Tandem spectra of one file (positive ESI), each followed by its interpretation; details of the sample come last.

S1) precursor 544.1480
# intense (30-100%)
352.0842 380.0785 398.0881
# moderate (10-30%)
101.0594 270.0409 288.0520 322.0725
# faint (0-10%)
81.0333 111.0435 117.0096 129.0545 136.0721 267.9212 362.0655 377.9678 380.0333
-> Fragments with one fitting formula: 129.0545 C6H9O3+, 111.0435 C6H7O2+, 101.0594 C5H9O2+, 81.0333 C5H5O+. Observed at 0.9 min.

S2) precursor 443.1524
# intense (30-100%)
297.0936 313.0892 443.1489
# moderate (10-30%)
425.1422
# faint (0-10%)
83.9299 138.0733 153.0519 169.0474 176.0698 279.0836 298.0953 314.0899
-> Formula candidates: C19H24N4NaO7+, score 0.51. Top candidate: [M+Na]+ of C19H24N4O7. If C19H24N4NaO7+: fragment formulas: 425.1422 C19H22N4NaO6+, 313.0892 C13H14N4NaO4+, 297.0936 C12H18NaO7+, 176.0698 C10H10NO2+, 153.0519 C6H10NaO3+. Losses from the precursor: H2O to 425.1422. Observed at 2.5 min.

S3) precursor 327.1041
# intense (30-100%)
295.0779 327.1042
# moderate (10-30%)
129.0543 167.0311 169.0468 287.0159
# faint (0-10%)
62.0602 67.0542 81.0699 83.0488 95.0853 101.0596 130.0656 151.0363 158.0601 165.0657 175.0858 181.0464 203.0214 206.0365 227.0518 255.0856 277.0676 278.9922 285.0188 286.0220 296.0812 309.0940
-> Ion formula probably C13H20NaO8+. (p = 0.70). Observed at 1.1 min.
Peak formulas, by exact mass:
67.0542 = C5H7+
81.0699 = C6H9+
83.0488 = C5H7O+
95.0853 = C7H11+
101.0596 = C5H9O2+
129.0543 = C6H9O3+
151.0363 = C6H8NaO3+
167.0311 = C6H8NaO4+
169.0468 = C6H10NaO4+
181.0464 = C7H10NaO4+
227.0518 = C8H12NaO6+
255.0856 = C12H15O6+ (loss of CH5NaO2)
295.0779 = C12H16NaO7+ (loss of CH4O)
309.0940 = C13H18NaO7+ (loss of H2O)
327.1042 = precursor

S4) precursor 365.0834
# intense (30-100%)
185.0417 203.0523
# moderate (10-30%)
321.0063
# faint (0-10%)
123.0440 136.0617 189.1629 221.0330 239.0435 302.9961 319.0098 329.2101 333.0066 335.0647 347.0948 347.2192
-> Ion formula probably C12H22KO10+. Another ion of the same compound would help confirm this. Observed at 0.3 min.

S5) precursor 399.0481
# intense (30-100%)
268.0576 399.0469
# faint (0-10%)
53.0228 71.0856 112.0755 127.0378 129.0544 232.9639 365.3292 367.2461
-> Fragments with one fitting formula: 129.0544 C6H9O3+, 112.0755 C6H10NO+, 71.0856 C5H11+. Observed at 2.4 min.

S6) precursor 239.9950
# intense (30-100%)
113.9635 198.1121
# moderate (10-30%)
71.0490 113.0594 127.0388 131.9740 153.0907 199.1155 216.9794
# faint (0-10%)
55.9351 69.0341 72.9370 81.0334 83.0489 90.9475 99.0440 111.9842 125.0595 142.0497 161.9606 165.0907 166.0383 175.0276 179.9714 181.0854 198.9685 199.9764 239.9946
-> Fragments with one fitting formula: 81.0334 C5H5O+. Observed at 0.4 min.

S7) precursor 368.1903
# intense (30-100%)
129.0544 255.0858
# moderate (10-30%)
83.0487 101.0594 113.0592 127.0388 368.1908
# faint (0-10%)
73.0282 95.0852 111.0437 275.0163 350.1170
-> Fragments with one fitting formula: 129.0544 C6H9O3+, 127.0388 C6H7O3+, 113.0592 C6H9O2+, 101.0594 C5H9O2+, 83.0487 C5H7O+. Observed at 1.3 min.

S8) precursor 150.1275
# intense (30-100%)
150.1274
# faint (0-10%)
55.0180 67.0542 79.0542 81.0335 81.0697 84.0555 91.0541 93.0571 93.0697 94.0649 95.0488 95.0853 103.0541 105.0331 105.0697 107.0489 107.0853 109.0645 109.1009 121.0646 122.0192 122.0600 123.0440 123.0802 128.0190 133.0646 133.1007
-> Ion formula C10H16N+; adduct and structure open. Observed at 2.6 min.

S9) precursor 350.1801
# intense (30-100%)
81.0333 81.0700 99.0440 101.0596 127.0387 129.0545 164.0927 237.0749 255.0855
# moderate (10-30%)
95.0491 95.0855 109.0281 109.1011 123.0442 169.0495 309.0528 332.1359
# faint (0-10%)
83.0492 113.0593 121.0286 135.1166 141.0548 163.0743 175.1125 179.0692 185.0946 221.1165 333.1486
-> Ion formula probably C15H28NO8+. (p = 0.83). Observed at 1.2 min.
Peak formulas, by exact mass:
81.0333 = C5H5O+
81.0700 = C6H9+
83.0492 = C5H7O+
95.0491 = C6H7O+
95.0855 = C7H11+
99.0440 = C5H7O2+
101.0596 = C5H9O2+
109.0281 = C6H5O2+
109.1011 = C8H13+
113.0593 = C6H9O2+
121.0286 = C7H5O2+
123.0442 = C7H7O2+
127.0387 = C6H7O3+
129.0545 = C6H9O3+
135.1166 = C10H15+
141.0548 = C7H9O3+
163.0743 = C10H11O2+
169.0495 = C8H9O4+
179.0692 = C10H11O3+
221.1165 = C13H17O3+
237.0749 = C12H13O5+
255.0855 = C12H15O6+ (loss of C3H13NO2)

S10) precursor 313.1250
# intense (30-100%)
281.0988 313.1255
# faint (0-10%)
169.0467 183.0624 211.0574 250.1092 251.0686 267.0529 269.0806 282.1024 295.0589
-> Ion formula probably C13H22NaO7+. (p = 0.86). Observed at 2.8 min.
Peak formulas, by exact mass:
169.0467 = C6H10NaO4+
183.0624 = C7H12NaO4+
211.0574 = C8H12NaO5+
281.0988 = C12H18NaO6+ (loss of CH4O)
313.1255 = precursor

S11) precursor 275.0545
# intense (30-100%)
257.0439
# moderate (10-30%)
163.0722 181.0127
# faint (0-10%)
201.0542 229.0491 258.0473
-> Ion formula probably C14H11O6+. (p = 0.67). Observed at 2.2 min.
Peak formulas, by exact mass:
181.0127 = C8H5O5+ (loss of C6H6O)
201.0542 = C12H9O3+ (loss of C2H2O3)
229.0491 = C13H9O4+ (loss of CH2O2)
257.0439 = C14H9O5+ (loss of H2O)

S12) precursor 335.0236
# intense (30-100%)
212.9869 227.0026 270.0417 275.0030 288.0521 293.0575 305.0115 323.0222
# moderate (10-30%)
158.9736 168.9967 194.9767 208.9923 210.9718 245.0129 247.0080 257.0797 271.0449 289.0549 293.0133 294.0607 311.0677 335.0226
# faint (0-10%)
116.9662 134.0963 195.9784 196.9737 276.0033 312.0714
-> Losses from the precursor: C2H2O to 293.0133, C2H4O2 to 275.0030. Fragments with one fitting formula: 134.0963 C9H12N+. Observed at 0.4 min.

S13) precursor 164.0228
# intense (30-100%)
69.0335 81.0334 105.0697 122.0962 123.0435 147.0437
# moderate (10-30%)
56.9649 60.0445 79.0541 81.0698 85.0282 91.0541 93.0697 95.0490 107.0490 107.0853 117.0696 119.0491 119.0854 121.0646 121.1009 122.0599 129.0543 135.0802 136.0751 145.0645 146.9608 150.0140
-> Fragments with one fitting formula: 129.0543 C6H9O3+, 85.0282 C4H5O2+, 60.0445 C2H6NO+. Observed at 0.4 min.

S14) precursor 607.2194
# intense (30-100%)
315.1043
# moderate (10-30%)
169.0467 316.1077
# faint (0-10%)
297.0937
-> Ion formula probably C24H40NaO16+. (p = 0.83). Observed at 0.4 min.
Peak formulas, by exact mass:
169.0467 = C6H10NaO4+
297.0937 = C12H18NaO7+
315.1043 = C12H20NaO8+

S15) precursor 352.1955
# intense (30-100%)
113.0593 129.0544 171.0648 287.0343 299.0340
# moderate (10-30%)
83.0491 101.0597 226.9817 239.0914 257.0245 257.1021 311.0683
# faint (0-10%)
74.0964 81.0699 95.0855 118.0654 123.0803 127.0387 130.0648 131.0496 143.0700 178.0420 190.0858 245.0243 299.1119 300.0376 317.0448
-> Fragments with one fitting formula: 130.0648 C9H8N+, 129.0544 C6H9O3+, 127.0387 C6H7O3+, 123.0803 C8H11O+, 113.0593 C6H9O2+, 101.0597 C5H9O2+, 95.0855 C7H11+, 83.0491 C5H7O+. Observed at 1.6 min.

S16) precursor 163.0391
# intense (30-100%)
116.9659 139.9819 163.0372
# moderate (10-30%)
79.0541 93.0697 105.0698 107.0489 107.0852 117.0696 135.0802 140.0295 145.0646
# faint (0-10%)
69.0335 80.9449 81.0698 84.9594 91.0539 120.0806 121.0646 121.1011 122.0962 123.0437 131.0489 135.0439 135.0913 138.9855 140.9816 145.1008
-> Ion formula probably C9H7O3+. Possibly formed in the source. Much of the strong signal is not assigned to this ion. Observed at 0.9 min.

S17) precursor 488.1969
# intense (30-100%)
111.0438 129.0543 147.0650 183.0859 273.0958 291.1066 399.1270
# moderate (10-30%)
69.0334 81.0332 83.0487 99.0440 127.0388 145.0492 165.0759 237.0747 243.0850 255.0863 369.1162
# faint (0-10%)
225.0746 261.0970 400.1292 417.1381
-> C18H34NO14+; most likely C18H30O14 as [M+NH4]+. No structure assigned. (p = 0.80). Observed at 0.4 min.
Structure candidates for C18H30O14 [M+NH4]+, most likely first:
CC(CCC(=O)OCC1(OC2OC(CO)C(O)C(O)C2O)OC(CO)C(O)C1O)C(=O)O, p=19%
O=C(CCCCC(=O)OC1OC(CO)C(O)C(O)C1O)OC1OC(CO)C(O)C(O)C1O, p=13%
O=C(O)CCCCC(=O)OCC1(OC2OC(CO)C(O)C(O)C2O)OC(CO)C(O)C1O, p=9%
OCC1OC(OC2C(CO)OC(OC3C(O)C=COC3CO)C(O)C2O)C(O)C(O)C1O, p=8%
CC(=O)OCCCC(=O)OCC1(OC2OC(CO)C(O)C(O)C2O)OC(CO)C(O)C1O, p=4%
other, p=47%
Peak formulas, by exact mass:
69.0334 = C4H5O+
81.0332 = C5H5O+
83.0487 = C5H7O+
99.0440 = C5H7O2+
111.0438 = C6H7O2+
127.0388 = C6H7O3+
129.0543 = C6H9O3+
145.0492 = C6H9O4+
147.0650 = C6H11O4+
165.0759 = C6H13O5+
183.0859 = C6H15O6+
225.0746 = C11H13O5+
237.0747 = C12H13O5+
243.0850 = C11H15O6+
255.0863 = C12H15O6+
261.0970 = C11H17O7+
291.1066 = C12H19O8+
369.1162 = C17H21O9+
399.1270 = C18H23O10+ (loss of H11NO4)
417.1381 = C18H25O11+ (loss of H9NO3)

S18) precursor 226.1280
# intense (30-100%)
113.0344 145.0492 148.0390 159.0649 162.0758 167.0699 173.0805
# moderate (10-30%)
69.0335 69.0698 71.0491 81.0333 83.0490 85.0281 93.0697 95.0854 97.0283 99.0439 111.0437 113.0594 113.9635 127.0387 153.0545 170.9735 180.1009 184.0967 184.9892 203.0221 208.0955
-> Ion formula probably C8H20NO6+. This spectrum alone may not be enough to confirm it. (p = 0.84). Observed at 0.3 min.
Peak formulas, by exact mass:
69.0335 = C4H5O+
69.0698 = C5H9+
71.0491 = C4H7O+
81.0333 = C5H5O+
83.0490 = C5H7O+
85.0281 = C4H5O2+
93.0697 = C7H9+
95.0854 = C7H11+
97.0283 = C5H5O2+
99.0439 = C5H7O2+
111.0437 = C6H7O2+
113.0594 = C6H9O2+
127.0387 = C6H7O3+ (loss of C2H13NO3)
145.0492 = C6H9O4+ (loss of C2H11NO2)
159.0649 = C7H11O4+ (loss of CH9NO2)
162.0758 = C6H12NO4+ (loss of C2H8O2)
173.0805 = C8H13O4+ (loss of 2 H2O + NH3)

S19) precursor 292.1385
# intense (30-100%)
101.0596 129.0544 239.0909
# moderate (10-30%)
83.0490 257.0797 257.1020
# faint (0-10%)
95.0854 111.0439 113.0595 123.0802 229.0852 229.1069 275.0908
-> C12H22NO7+; most likely C12H18O7 as [M+NH4]+. No structure assigned. (p = 0.88). Observed at 0.7 min.
Peak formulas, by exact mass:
83.0490 = C5H7O+
95.0854 = C7H11+
101.0596 = C5H9O2+
111.0439 = C6H7O2+
113.0595 = C6H9O2+
123.0802 = C8H11O+
129.0544 = C6H9O3+
229.1069 = C11H17O5+ (loss of CH5NO2)
239.0909 = C12H15O5+ (loss of 2 H2O + NH3)
257.1020 = C12H17O6+ (loss of H2O + NH3)

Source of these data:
Sample origin: Alternaria
Mass spectrometer: Q Exactive
Study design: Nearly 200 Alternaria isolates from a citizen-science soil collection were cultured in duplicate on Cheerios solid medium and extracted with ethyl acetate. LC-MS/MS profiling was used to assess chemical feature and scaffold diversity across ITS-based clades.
Run details: extract: ethyl acetate; material: fungal culture extract; time: 3 weeks; method: C18 reverse phase, positive ESI, Q Exactive
Data set: Chemical and Genetic Fungal Diversity
